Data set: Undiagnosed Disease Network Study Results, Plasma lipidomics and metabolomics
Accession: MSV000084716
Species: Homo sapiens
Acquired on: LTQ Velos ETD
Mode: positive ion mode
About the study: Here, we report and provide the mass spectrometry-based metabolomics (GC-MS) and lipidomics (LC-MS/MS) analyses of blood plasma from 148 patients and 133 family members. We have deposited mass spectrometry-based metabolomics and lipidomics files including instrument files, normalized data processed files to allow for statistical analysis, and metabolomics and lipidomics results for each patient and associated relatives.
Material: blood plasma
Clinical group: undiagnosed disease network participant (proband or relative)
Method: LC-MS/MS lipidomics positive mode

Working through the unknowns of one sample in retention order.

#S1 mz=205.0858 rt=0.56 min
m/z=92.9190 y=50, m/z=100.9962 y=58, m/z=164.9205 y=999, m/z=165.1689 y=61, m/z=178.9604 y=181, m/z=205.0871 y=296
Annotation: Tentative composition C12H13O3+. A better scan would help confirm this.

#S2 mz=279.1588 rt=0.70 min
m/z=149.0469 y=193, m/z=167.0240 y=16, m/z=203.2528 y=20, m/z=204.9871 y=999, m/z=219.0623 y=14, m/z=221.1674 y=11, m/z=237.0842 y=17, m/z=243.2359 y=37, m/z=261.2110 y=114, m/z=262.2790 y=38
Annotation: The ion is C16H23O4+. A better scan would help confirm this. Some main peaks are unassigned, so the spectrum may be mixed.

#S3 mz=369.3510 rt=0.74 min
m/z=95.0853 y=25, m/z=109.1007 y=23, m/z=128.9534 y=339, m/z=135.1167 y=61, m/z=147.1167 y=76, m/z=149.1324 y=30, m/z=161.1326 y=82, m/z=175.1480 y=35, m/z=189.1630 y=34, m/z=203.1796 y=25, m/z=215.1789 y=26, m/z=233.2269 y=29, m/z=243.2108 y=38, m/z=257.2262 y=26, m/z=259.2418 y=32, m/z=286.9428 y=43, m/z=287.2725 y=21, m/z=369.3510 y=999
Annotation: [M+H-H2O]+ of C27H46O; best candidate, uncertain: Cholesterol, CC(C)CCCC(C)C1CCC2C3CC=C4CC(O)CCC4(C)C3CCC12C.

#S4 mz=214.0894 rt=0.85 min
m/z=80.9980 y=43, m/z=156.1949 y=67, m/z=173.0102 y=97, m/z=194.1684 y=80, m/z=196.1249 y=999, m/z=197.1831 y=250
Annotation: Tentative composition C10H16NO2S+. A better scan would help confirm this. Some main peaks are unassigned, so the spectrum may be mixed.

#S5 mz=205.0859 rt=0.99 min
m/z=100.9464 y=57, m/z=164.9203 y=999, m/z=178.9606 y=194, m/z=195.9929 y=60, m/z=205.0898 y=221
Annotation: Likely inorganic or metal-containing ion. A better scan would help confirm this.

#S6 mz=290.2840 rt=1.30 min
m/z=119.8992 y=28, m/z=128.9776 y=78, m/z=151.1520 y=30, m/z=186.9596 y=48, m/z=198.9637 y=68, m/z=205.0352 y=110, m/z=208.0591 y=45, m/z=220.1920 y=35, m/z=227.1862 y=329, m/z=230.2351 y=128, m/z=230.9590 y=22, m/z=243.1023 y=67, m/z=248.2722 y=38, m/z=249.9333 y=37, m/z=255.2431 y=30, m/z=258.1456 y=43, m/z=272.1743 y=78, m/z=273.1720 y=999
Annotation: Tentative composition C20H36N+. A better scan would help confirm this. Some main peaks are unassigned, so the spectrum may be mixed.

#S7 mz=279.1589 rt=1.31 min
m/z=95.9060 y=28, m/z=107.9758 y=30, m/z=149.0233 y=999 annotation=C8H5O3+, m/z=156.9489 y=63, m/z=158.9032 y=44, m/z=196.9382 y=42, m/z=218.9360 y=40, m/z=220.9712 y=169, m/z=252.9303 y=36, m/z=261.2216 y=49, m/z=262.1801 y=45, m/z=274.7308 y=30
Annotation: C16H23O4+; most likely C16H22O4 as [M+H]+. No structure assigned. Class: Benzene and substituted derivatives. A better scan would help confirm this.
Chance of each structure for C16H22O4 [M+H]+: 22% Dibutyl phthalate, CCCCOC(=O)c1ccccc1C(=O)OCCCC; 7% Diisobutyl phthalate, CC(C)COC(=O)c1ccccc1C(=O)OCC(C)C; 5% Octyl hydrogen phthalate, CCCCCCCCOC(=O)c1ccccc1C(=O)O; 66% not listed

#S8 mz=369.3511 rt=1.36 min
m/z=95.0852 y=47 annotation=C7H11+, m/z=109.1009 y=64 annotation=C8H13+, m/z=123.1166 y=42 annotation=C9H15+, m/z=128.9535 y=521, m/z=135.1168 y=109 annotation=C10H15+, m/z=147.1169 y=129 annotation=C11H15+, m/z=149.1325 y=59 annotation=C11H17+, m/z=161.1325 y=138 annotation=C12H17+, m/z=175.1481 y=61 annotation=C13H19+, m/z=189.1637 y=60 annotation=C14H21+, m/z=203.1793 y=43 annotation=C15H23+, m/z=215.1791 y=49 annotation=C16H23+, m/z=233.2257 y=42 annotation=C17H29+, m/z=243.2106 y=58 annotation=C18H27+, m/z=257.2267 y=52 annotation=C19H29+, m/z=259.2419 y=58 annotation=C19H31+, m/z=287.2739 y=43 annotation=C21H35+ loss of C6H10, m/z=369.3513 y=999 annotation=precursor
Annotation: [M+H-H2O]+ of C27H46O; best candidate, uncertain: Cholesterol, CC(C)CCCC(C)C1CCC2C3CC=C4CC(O)CCC4(C)C3CCC12C. Class: Steroids and steroid derivatives.
Chance of each structure for C27H46O [M+H-H2O]+: 58% Cholesterol, CC(C)CCCC(C)C1CCC2C3CC=C4CC(O)CCC4(C)C3CCC12C; 42% not listed

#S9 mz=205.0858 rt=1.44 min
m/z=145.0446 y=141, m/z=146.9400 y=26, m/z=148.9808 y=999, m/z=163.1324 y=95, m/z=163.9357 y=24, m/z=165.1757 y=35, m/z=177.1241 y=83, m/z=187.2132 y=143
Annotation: Tentative composition C12H13O3+. A better scan would help confirm this. Some main peaks are unassigned, so the spectrum may be mixed.

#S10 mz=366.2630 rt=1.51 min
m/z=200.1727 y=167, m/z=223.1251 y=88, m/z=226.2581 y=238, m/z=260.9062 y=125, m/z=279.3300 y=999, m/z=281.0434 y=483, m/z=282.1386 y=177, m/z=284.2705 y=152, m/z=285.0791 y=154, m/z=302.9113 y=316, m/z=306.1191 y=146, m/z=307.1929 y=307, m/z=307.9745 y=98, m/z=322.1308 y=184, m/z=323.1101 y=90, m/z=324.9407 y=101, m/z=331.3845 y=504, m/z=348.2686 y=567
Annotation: Tentative composition C21H36NO4+. Some main peaks are unassigned, so the spectrum may be mixed.

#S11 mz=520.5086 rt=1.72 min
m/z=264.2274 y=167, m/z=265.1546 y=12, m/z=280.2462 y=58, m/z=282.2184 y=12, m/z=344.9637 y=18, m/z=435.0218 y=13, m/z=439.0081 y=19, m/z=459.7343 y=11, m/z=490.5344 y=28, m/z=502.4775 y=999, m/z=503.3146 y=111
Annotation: The ion is C34H66NO2+. A better scan would help confirm this.

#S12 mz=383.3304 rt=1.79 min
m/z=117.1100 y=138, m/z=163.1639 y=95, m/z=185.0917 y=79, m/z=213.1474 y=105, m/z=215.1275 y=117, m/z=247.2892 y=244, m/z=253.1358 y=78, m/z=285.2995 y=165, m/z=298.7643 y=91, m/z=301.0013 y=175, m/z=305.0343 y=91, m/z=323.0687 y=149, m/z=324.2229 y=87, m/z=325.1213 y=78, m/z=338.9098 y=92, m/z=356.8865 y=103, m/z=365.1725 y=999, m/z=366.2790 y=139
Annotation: Tentative composition C27H43O+. A better scan would help confirm this. Some main peaks are unassigned, so the spectrum may be mixed.

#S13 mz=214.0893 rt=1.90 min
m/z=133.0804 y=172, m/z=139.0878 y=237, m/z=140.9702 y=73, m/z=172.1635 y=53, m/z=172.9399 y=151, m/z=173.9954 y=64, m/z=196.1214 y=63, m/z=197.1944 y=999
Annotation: Tentative composition C10H16NO2S+. Some main peaks are unassigned, so the spectrum may be mixed.

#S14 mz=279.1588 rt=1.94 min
m/z=90.0739 y=18, m/z=92.0158 y=22, m/z=95.0848 y=35, m/z=126.8655 y=20, m/z=149.0233 y=999 annotation=C8H5O3+, m/z=156.9485 y=65, m/z=175.9171 y=24, m/z=185.7800 y=21, m/z=196.9279 y=30, m/z=220.9706 y=71, m/z=231.1330 y=19, m/z=240.0743 y=22, m/z=248.9530 y=21, m/z=261.2155 y=35, m/z=262.1803 y=29
Annotation: C16H23O4+; most likely C16H22O4 as [M+H]+. No structure assigned. Class: Benzene and substituted derivatives.
Chance of each structure for C16H22O4 [M+H]+: 30% Dibutyl phthalate, CCCCOC(=O)c1ccccc1C(=O)OCCCC; 11% Diisobutyl phthalate, CC(C)COC(=O)c1ccccc1C(=O)OCC(C)C; 8% MEHP, CCCCC(CC)COC(=O)c1ccccc1C(=O)O; 5% Octyl hydrogen phthalate, CCCCCCCCOC(=O)c1ccccc1C(=O)O; 46% not listed

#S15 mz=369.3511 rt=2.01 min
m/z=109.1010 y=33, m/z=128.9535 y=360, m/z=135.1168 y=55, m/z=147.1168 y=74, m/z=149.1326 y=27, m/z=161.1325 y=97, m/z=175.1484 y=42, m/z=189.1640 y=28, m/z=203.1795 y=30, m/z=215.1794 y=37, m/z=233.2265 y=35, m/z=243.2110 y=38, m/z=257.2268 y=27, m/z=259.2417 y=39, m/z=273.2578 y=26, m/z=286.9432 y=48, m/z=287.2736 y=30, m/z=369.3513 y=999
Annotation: [M+H-H2O]+ of C27H46O; best candidate, uncertain: Cholesterol, CC(C)CCCC(C)C1CCC2C3CC=C4CC(O)CCC4(C)C3CCC12C.

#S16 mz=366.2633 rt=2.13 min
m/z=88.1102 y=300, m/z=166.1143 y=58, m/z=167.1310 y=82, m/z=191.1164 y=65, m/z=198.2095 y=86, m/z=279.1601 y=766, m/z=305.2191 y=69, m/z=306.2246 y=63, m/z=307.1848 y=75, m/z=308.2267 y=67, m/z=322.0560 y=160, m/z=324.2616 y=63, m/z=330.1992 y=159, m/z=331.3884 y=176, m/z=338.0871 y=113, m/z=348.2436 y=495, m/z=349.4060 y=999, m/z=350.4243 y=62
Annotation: Tentative composition C21H36NO4+. A better scan would help confirm this. Some main peaks are unassigned, so the spectrum may be mixed.

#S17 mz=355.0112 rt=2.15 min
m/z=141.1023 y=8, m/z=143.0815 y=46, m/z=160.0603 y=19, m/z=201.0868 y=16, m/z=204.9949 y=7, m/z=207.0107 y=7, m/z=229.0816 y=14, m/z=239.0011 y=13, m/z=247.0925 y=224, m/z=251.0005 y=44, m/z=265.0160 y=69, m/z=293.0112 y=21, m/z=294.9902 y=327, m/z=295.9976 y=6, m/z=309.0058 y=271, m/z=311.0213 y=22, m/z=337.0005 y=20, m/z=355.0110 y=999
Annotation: Mass differences fit CH2O2 to 309.0058, C2H4O2 to 294.9902. Low-mass fragments fit 143.0815 C6H11N2O2+.

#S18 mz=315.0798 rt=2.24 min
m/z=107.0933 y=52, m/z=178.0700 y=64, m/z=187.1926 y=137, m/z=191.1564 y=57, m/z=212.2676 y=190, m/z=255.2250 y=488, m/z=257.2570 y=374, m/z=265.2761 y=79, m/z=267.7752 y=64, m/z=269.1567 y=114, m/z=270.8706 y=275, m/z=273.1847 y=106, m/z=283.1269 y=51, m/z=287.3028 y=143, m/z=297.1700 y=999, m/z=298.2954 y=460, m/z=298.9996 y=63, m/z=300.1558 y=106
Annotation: The ion is C10H16N2NaO8+. Another ion of the same compound would help confirm this. Some main peaks are unassigned, so the spectrum may be mixed.

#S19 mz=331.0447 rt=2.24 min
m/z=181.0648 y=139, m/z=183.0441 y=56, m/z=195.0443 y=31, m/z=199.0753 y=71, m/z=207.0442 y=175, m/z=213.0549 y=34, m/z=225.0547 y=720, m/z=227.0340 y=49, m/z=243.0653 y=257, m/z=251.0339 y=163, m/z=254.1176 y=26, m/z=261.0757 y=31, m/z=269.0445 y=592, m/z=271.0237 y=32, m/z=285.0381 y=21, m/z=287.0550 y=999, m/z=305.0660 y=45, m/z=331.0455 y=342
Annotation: Mass differences fit CO2 to 287.0550. Tentative formulas, best first: C16H11O8+ 0.85; C11H16NaO8S+ 0.14. Assuming C16H11O8+: assigned ions: 287.0550 C15H11O6+, 269.0445 C15H9O5+, 243.0653 C14H11O4+, 227.0340 C13H7O4+, 225.0547 C14H9O3+, 199.0753 C13H11O2+, 183.0441 C12H7O2+, 181.0648 C13H9O+.

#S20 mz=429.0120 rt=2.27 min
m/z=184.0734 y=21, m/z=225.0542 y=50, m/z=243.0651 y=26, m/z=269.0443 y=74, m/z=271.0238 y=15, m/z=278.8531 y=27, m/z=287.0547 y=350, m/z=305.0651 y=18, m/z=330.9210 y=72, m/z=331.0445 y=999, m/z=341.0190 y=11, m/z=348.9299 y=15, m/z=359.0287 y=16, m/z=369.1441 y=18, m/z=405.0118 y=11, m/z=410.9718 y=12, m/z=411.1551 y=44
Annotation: Tentative formulas, best first: C16H15O10P2+ 0.30; C18H15Cl2O8+ 0.08.

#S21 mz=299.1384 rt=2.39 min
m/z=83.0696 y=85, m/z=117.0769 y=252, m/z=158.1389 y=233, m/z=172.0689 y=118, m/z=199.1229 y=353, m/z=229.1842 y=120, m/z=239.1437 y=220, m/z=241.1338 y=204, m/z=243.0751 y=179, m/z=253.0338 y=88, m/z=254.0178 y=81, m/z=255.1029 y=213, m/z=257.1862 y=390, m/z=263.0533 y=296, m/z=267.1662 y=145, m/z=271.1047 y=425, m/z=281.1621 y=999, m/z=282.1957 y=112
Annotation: Tentative composition C17H19N2O3+. A better scan would help confirm this. Some main peaks are unassigned, so the spectrum may be mixed.

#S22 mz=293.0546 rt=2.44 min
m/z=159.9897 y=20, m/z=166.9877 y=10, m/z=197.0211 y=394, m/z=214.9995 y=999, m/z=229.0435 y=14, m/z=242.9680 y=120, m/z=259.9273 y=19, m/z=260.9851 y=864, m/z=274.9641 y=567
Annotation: Likely inorganic or metal-containing ion.

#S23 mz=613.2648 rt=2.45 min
m/z=180.1021 y=173 annotation=C10H14NO2+, m/z=253.0975 y=101 annotation=C15H13N2O2+, m/z=267.1126 y=76 annotation=C16H15N2O2+, m/z=295.1078 y=198 annotation=C17H15N2O3+, m/z=297.1233 y=321 annotation=C17H17N2O3+, m/z=299.1393 y=59 annotation=C17H19N2O3+, m/z=312.1107 y=591 annotation=C17H16N2O4+•, m/z=315.1345 y=135 annotation=C17H19N2O4+, m/z=315.1638 y=72, m/z=327.1340 y=999 annotation=C18H19N2O4+, m/z=478.1988 y=55, m/z=490.1962 y=77 annotation=C27H28N3O6+, m/z=508.2118 y=45 annotation=C32H30NO5+, m/z=522.2269 y=127 annotation=C33H32NO5+ loss of CH5N3O2, m/z=537.2486 y=175 annotation=C32H33N4O4+ loss of C2H4O3, m/z=563.2299 y=57 annotation=C33H31N4O5+ loss of CH6O2, m/z=581.2390 y=951 annotation=C33H33N4O6+ loss of CH4O, m/z=613.2706 y=175 annotation=precursor
Annotation: C34H37N4O7+; most likely C34H36N4O7 as [M+H]+. No structure assigned. Class: Tetrapyrroles and derivatives.

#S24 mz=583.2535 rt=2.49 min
m/z=253.1258 y=16, m/z=285.0918 y=37, m/z=295.1129 y=75, m/z=296.1020 y=97 annotation=C16H14N3O3+, m/z=297.1022 y=999 annotation=C20H13N2O+, m/z=298.0847 y=74, m/z=299.0966 y=205, m/z=510.2737 y=28, m/z=523.4012 y=19, m/z=524.2825 y=16, m/z=539.3583 y=61, m/z=540.4012 y=20, m/z=547.3799 y=14, m/z=555.3383 y=14, m/z=556.2060 y=14, m/z=565.2751 y=106, m/z=566.3171 y=204, m/z=567.3094 y=27
Annotation: Tentative composition C33H35N4O6+.

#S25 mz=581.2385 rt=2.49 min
m/z=253.0807 y=126 annotation=C11H13N2O5+, m/z=267.1624 y=12, m/z=283.1726 y=20, m/z=285.1508 y=29, m/z=295.0828 y=999 annotation=C15H11N4O3+, m/z=296.0129 y=14, m/z=297.1711 y=26, m/z=430.2497 y=11, m/z=508.1487 y=11, m/z=521.2899 y=12, m/z=522.3547 y=18, m/z=537.2974 y=176, m/z=538.3476 y=34, m/z=563.2579 y=23, m/z=564.3085 y=16
Annotation: Tentative composition C33H33N4O6+. Class: Tetrapyrroles and derivatives. A better scan would help confirm this.
